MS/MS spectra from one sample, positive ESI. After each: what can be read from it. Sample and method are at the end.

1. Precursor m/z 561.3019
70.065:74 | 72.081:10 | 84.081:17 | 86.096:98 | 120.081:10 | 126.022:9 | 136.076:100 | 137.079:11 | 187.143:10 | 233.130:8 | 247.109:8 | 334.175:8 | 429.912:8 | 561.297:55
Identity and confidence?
Small ions: 136.076 C8H10NO+, 120.081 C8H10N+, 86.096 C5H12N+, 84.081 C5H10N+, 72.081 C4H10N+, 70.065 C4H8N+. Commonly read as 136.076 (tyrosine immonium), 86.096 (leucine or isoleucine immonium), 84.081 (lysine or pipecolate immonium), though other structures fit. Formula: undetermined. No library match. Elutes at 4.2 min.

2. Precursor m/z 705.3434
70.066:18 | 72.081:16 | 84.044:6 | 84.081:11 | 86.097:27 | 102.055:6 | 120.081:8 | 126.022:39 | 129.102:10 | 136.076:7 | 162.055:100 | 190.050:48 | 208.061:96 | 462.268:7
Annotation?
Small ions: 129.102 C6H13N2O+, 120.081 C8H10N+, 102.055 C4H8NO2+, 86.097 C5H12N+, 84.081 C5H10N+, 84.044 C4H6NO+, 72.081 C4H10N+, 70.066 C4H8N+. Commonly read as 86.097 (leucine or isoleucine immonium), 70.066 (proline immonium), though other structures fit. Ranked ion formulas (unconfirmed): C32H53N2O15+ (score 0.23, explains 95%). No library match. Elutes at 4.3 min.

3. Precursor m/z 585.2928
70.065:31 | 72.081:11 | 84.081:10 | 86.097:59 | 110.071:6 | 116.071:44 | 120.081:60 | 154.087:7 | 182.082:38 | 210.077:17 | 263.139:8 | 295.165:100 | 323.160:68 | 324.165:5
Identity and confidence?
Ion C30H41N4O8+, likely [M+H]+ of C30H40N4O8; structure open. Elutes at 4.1 min.
Peak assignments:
- 70.065: C4H8N+
- 72.081: C4H10N+
- 84.081: C5H10N+
- 86.097: C5H12N+
- 110.071: C5H8N3+
- 116.071: C5H10NO2+
- 120.081: C8H10N+
- 154.087: C8H12NO2+
- 182.082: C9H12NO3+
- 210.077: C10H12NO4+
- 263.139: C14H19N2O3+
- 295.165: C15H23N2O4+
- 323.160: C16H23N2O5+

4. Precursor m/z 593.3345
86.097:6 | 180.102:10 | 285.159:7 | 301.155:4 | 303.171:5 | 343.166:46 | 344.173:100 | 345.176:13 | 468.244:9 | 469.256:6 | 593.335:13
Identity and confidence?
Ion C33H45N4O6+, likely [M+H]+ of C33H44N4O6; structure open. Elutes at 4.4 min.
Candidates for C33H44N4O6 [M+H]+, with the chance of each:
- CCC1=C(C)C(Cc2[nH]c(C=C3N=C(CC4NC(=O)C(C)C4CC)C(C)=C3CCC(=O)O)c(CCC(=O)O)c2C)NC1=O (in silico), p=16%
- none of these, p=84%
Peak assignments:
- 86.097: C5H12N+
- 180.102: C10H14NO2+
- 285.159: C17H21N2O2+
- 303.171: C17H23N2O3+
- 343.166: C19H23N2O4+
- 344.173: C19H24N2O4+•
- 593.335: C33H45N4O6+ (precursor)

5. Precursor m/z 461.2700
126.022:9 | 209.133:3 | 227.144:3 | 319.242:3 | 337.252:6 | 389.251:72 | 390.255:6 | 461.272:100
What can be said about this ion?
Ion C21H42NaO9+, likely [M+Na]+ of C21H42O9; structure open. This scan alone may not settle the call. Elutes at 4.3 min.
Candidates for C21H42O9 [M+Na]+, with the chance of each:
- CCCCCCOCCOCCOCCOCCOCCOCCOCCC(=O)O, p=28%
- CC(O)COC(C)COC(C)COC(C)COC(C)COC(C)COCCC(=O)O, p=12%
- none of these, p=60%
Peak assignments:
- 209.133: C16H17+
- 389.251: C18H38NaO7+ (C3H4O2 lost)
- 461.272: C21H42NaO9+ (precursor)

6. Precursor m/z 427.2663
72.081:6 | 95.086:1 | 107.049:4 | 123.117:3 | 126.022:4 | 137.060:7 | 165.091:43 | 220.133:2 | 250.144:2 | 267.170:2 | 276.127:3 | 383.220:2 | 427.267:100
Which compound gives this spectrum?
Small ions: 123.117 C9H15+, 72.081 C4H10N+. Formula: undetermined. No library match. Elutes at 4.2 min.

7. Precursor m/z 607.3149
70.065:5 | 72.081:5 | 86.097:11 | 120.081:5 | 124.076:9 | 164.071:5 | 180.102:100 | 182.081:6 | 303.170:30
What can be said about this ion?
Ion formula probably C33H43N4O7+. Class: Tetrapyrroles and derivatives. Elutes at 4.1 min.
Peak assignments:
- 70.065: C4H8N+
- 72.081: C4H10N+
- 86.097: C5H12N+
- 120.081: C8H10N+
- 124.076: C7H10NO+
- 164.071: C9H10NO2+
- 180.102: C10H14NO2+
- 182.081: C9H12NO3+
- 303.170: C17H23N2O3+

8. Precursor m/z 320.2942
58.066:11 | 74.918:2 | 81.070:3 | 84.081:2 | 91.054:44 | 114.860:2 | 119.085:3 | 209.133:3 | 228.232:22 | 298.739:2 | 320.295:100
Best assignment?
Ion C21H38NO+, likely [M]+ of C21H38NO; structure open. Class: Benzene and substituted derivatives. Elutes at 4.4 min.
Candidates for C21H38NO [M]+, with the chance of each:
- benzyl-(12-hydroxydodecyl)-dimethylazanium, C[N+](C)(CCCCCCCCCCCCO)Cc1ccccc1, p=30%
- benzyl-(2-hydroxydodecyl)-dimethylazanium, CCCCCCCCCCC(O)C[N+](C)(C)Cc1ccccc1, p=12%
- benzyl-(11-hydroxydodecyl)-dimethylazanium, CC(O)CCCCCCCCCC[N+](C)(C)Cc1ccccc1, p=10%
- none of these, p=48%
Peak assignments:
- 58.066: C3H8N+
- 81.070: C6H9+
- 84.081: C5H10N+
- 91.054: C7H7+
- 119.085: C9H11+
- 228.232: C14H30NO+ (C7H8 lost)
- 320.295: C21H38NO+ (precursor)

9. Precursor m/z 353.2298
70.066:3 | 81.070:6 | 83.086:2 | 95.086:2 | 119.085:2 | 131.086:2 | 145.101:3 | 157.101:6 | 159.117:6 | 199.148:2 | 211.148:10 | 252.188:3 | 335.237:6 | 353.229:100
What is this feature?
Small ions: 159.117 C12H15+, 157.101 C12H13+, 145.101 C11H13+, 131.086 C10H11+, 119.085 C9H11+, 95.086 C7H11+, 83.086 C6H11+, 81.070 C6H9+, 70.066 C4H8N+. Commonly read as 70.066 (proline immonium), though other structures fit. Formula: undetermined. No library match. Elutes at 4.1 min.

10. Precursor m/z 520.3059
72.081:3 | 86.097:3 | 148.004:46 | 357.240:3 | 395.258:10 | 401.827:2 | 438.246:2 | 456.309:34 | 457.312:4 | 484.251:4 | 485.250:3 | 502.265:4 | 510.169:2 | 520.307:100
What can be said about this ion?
Ion C27H47NNaO5S+, likely [M+Na]+ of C27H47NO5S; structure open. Elutes at 4.3 min.
Candidates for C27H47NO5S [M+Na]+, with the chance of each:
- CC1CCC2(C)C(C1)CC(O)C1C2CCC2(C)C(C(C)CCC(=O)NCCS(=O)(=O)O)CCC12, p=8%
- CC(CCC(=O)NCCS(=O)(=O)O)C1CCC2C1(C)CCC1C3(C)CCCCC3CC(O)C12C, p=7%
- COC1CCC2(C)C(CCC3C2CCC2(C)C(C(C)CCC(=O)NCCS(=O)(=O)O)CCC32)C1 (in silico), p=7%
- CC(CCCC(=O)NCCS(=O)(=O)O)C1CCC2C3CCC4CC(O)CCC4(C)C3CCC12C (in silico), p=4%
- CC(CC(C)C1CCC2C3CCC4CC(O)CCC4(C)C3CCC12C)C(=O)NCCS(=O)(=O)O, p=4%
- none of these, p=70%
Peak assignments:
- 72.081: C4H10N+
- 86.097: C5H12N+
- 357.240: C21H34NaO3+
- 395.258: C21H40NaO3S+
- 456.309: C26H43NNaO4+ (CH4OS lost)
- 520.307: C27H47NNaO5S+ (precursor)

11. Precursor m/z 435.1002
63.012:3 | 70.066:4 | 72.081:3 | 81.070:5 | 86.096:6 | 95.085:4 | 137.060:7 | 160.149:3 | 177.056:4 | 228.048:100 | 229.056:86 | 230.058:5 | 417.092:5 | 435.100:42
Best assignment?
Small ions: 86.096 C5H12N+. Ranked ion formulas (unconfirmed): C15H23N4O7S2+ (score 0.08, explains 92%). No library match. Elutes at 4.2 min.

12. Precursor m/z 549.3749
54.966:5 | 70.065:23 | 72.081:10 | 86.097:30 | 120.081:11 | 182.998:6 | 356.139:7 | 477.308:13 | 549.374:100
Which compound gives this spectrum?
Small ions: 120.081 C8H10N+, 86.097 C5H12N+, 72.081 C4H10N+, 70.065 C4H8N+. Commonly read as 120.081 (phenylalanine immonium), 86.097 (leucine or isoleucine immonium), 70.065 (proline immonium), though other structures fit. Ranked ion formulas (unconfirmed): C27H53N2O9+ (score 0.37, explains 73%). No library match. Elutes at 4.3 min.

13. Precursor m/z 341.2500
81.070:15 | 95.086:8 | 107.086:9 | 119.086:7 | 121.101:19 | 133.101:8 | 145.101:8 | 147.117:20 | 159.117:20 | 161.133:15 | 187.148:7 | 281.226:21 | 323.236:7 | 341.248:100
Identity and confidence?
Small ions: 161.133 C12H17+, 133.101 C10H13+, 121.101 C9H13+, 119.086 C9H11+, 107.086 C8H11+, 95.086 C7H11+, 81.070 C6H9+. Formula: undetermined. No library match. Elutes at 4.1 min.

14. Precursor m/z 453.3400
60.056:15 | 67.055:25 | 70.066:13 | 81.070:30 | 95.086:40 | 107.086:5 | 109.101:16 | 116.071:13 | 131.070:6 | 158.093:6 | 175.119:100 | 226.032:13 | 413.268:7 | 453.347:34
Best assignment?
Small ions: 131.070 C6H11O3+, 116.071 C5H10NO2+, 109.101 C8H13+, 107.086 C8H11+, 95.086 C7H11+, 81.070 C6H9+, 70.066 C4H8N+, 67.055 C5H7+. Formula: undetermined. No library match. Elutes at 4.3 min.

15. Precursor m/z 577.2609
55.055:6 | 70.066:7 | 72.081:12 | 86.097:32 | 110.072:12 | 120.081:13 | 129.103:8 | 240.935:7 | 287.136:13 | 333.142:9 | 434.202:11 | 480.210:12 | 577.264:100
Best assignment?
Small ions: 120.081 C8H10N+, 86.097 C5H12N+, 72.081 C4H10N+, 70.066 C4H8N+, 55.055 C4H7+. Commonly read as 120.081 (phenylalanine immonium), 86.097 (leucine or isoleucine immonium), 70.066 (proline immonium), though other structures fit. Formula: undetermined. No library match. Elutes at 4.3 min.

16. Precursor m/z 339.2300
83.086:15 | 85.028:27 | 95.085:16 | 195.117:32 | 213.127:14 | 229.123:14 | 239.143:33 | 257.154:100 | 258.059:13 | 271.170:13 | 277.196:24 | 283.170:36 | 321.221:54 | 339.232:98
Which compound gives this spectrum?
Ion formula probably C23H31O2+. Elutes at 4.2 min.
Peak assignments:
- 83.086: C6H11+
- 85.028: C4H5O2+
- 95.085: C7H11+
- 195.117: C15H15+
- 213.127: C15H17O+
- 229.123: C15H17O2+
- 239.143: C17H19O+
- 257.154: C17H21O2+ (C6H10 lost)
- 271.170: C18H23O2+ (C5H8 lost)
- 277.196: C21H25+ (C2H6O2 lost)
- 283.170: C19H23O2+ (C4H8 lost)
- 321.221: C23H29O+ (H2O lost)
- 339.232: C23H31O2+ (precursor)

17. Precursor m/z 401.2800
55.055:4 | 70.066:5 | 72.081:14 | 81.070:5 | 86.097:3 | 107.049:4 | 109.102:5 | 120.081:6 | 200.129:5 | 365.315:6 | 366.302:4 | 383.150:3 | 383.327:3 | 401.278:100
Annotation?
Ion formula probably C24H37N2O3+. Elutes at 4.4 min.
Candidates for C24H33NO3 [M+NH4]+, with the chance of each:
- Denaverine, CCC(CC)COC(C(=O)OCCN(C)C)(c1ccccc1)c1ccccc1, p=22%
- none of these, p=78%
Peak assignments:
- 55.055: C4H7+
- 70.066: C4H8N+
- 72.081: C4H10N+
- 81.070: C6H9+
- 86.097: C5H12N+
- 107.049: C7H7O+
- 109.102: C8H13+
- 120.081: C8H10N+
- 200.129: C10H18NO3+
- 401.278: C24H37N2O3+ (precursor)

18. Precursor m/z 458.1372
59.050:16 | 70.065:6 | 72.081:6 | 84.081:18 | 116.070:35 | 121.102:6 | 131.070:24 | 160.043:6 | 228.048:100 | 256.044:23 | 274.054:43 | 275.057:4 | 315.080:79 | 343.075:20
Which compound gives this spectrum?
Small ions: 131.070 C6H11O3+, 121.102 C9H13+, 116.070 C5H10NO2+, 84.081 C5H10N+, 72.081 C4H10N+, 70.065 C4H8N+, 59.050 C3H7O+. Commonly read as 84.081 (lysine or pipecolate immonium), though other structures fit. Ranked ion formulas (unconfirmed): C22H24N3O6S+ (score 0.37, explains 90%). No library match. Elutes at 4.2 min.

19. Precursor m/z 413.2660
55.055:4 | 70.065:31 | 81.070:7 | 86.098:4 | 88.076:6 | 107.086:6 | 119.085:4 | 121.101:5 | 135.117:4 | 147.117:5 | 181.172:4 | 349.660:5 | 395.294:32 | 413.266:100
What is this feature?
Small ions: 147.117 C11H15+, 135.117 C10H15+, 121.101 C9H13+, 119.085 C9H11+, 107.086 C8H11+, 88.076 C4H10NO+, 81.070 C6H9+, 70.065 C4H8N+, 55.055 C4H7+. Commonly read as 70.065 (proline immonium), though other structures fit. Formula: undetermined. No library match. Elutes at 4.3 min.

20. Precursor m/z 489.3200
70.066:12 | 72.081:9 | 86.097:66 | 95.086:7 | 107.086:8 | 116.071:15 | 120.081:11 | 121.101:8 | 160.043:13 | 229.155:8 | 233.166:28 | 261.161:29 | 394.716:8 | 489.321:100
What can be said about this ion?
Small ions: 121.101 C9H13+, 120.081 C8H10N+, 116.071 C5H10NO2+, 107.086 C8H11+, 95.086 C7H11+, 86.097 C5H12N+, 72.081 C4H10N+, 70.066 C4H8N+. Commonly read as 120.081 (phenylalanine immonium), 86.097 (leucine or isoleucine immonium), 70.066 (proline immonium), though other structures fit. Formula: undetermined. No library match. Elutes at 4.3 min.

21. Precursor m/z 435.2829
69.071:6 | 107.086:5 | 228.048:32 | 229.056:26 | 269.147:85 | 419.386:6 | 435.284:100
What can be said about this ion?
Small ions: 107.086 C8H11+, 69.071 C5H9+. Formula: undetermined. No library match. Elutes at 4.2 min.

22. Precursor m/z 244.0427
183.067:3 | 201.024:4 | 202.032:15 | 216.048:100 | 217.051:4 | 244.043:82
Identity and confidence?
Ion C13H10NO2S+, likely [M+H]+ of C13H9NO2S; structure open. Elutes at 4.1 min.
Peak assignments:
- 202.032: C11H8NOS+ (C2H2O lost)
- 216.048: C12H10NOS+ (CO lost)
- 244.043: C13H10NO2S+ (precursor)

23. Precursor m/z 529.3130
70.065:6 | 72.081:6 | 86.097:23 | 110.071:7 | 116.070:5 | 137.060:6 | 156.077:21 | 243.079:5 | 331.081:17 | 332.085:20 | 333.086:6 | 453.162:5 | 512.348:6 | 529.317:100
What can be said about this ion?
Small ions: 116.070 C5H10NO2+, 110.071 C5H8N3+, 86.097 C5H12N+, 72.081 C4H10N+, 70.065 C4H8N+. Commonly read as 110.071 (histidine immonium), 86.097 (leucine or isoleucine immonium), 70.065 (proline immonium), though other structures fit. Formula: undetermined. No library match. Elutes at 4.4 min.

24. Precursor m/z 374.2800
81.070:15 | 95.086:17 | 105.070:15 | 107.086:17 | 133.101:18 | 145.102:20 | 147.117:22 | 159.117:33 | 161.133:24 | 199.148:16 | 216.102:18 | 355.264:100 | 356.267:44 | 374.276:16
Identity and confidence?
Small ions: 161.133 C12H17+, 159.117 C12H15+, 147.117 C11H15+, 145.102 C11H13+, 133.101 C10H13+, 107.086 C8H11+, 105.070 C8H9+, 95.086 C7H11+, 81.070 C6H9+. Formula: undetermined. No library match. Elutes at 4.2 min.

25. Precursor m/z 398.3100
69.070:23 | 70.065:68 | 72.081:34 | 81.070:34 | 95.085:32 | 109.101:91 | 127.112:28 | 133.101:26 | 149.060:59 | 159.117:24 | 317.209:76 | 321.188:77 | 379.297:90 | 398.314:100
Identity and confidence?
Small ions: 159.117 C12H15+, 133.101 C10H13+, 109.101 C8H13+, 95.085 C7H11+, 81.070 C6H9+, 72.081 C4H10N+, 70.065 C4H8N+, 69.070 C5H9+. Commonly read as 70.065 (proline immonium), though other structures fit. Formula: undetermined. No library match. Elutes at 4.4 min.

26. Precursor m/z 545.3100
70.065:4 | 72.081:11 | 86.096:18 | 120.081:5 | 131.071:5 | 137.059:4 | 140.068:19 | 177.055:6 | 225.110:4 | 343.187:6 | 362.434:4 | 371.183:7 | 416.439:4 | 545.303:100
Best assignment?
Small ions: 131.071 C6H11O3+, 120.081 C8H10N+, 86.096 C5H12N+, 72.081 C4H10N+, 70.065 C4H8N+. Commonly read as 120.081 (phenylalanine immonium), 86.096 (leucine or isoleucine immonium), 70.065 (proline immonium), though other structures fit. Formula: undetermined. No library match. Elutes at 4.3 min.

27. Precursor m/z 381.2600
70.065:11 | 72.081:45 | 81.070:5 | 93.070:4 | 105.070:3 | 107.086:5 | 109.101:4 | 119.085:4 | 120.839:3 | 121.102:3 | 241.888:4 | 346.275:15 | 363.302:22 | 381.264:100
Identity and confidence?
Small ions: 121.102 C9H13+, 119.085 C9H11+, 109.101 C8H13+, 107.086 C8H11+, 105.070 C8H9+, 93.070 C7H9+, 81.070 C6H9+, 72.081 C4H10N+, 70.065 C4H8N+. Commonly read as 70.065 (proline immonium), though other structures fit. Formula: undetermined. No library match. Elutes at 4.2 min.

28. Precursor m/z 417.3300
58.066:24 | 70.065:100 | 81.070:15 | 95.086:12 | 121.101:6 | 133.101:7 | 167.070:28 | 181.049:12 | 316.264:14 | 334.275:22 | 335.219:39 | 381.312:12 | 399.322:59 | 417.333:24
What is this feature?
Small ions: 133.101 C10H13+, 121.101 C9H13+, 95.086 C7H11+, 81.070 C6H9+, 70.065 C4H8N+, 58.066 C3H8N+. Commonly read as 70.065 (proline immonium), though other structures fit. Formula: undetermined. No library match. Elutes at 4.2 min.

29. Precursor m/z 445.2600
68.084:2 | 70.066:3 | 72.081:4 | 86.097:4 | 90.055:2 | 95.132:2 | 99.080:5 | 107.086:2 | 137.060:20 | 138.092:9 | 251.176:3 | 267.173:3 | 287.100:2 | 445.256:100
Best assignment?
Ranked ion formulas (unconfirmed): C27H33N4O2+ (score 0.57, explains 83%). If right, neutral C27H32N4O2, [M+H]+. Under C27H33N4O2+: peaks explained: 251.176 C14H23N2O2+, 138.092 C8H12NO+, 137.060 C8H9O2+, 107.086 C8H11+, 99.080 C6H11O+, 90.055 C3H8NO2+, 86.097 C5H12N+, 72.081 C4H10N+, 70.066 C4H8N+. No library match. Elutes at 4.2 min.

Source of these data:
Organism or sample type: Mus musculus
MS platform: Q Exactive
Preparation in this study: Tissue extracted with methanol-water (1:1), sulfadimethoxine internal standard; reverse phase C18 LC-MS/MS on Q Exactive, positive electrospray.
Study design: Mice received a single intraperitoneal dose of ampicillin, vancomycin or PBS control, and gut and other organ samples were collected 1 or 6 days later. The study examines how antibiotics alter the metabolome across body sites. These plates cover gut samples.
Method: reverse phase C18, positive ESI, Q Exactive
Extract: methanol-water (1:1)
Project: ABX 3D Mouse Plates 1-16
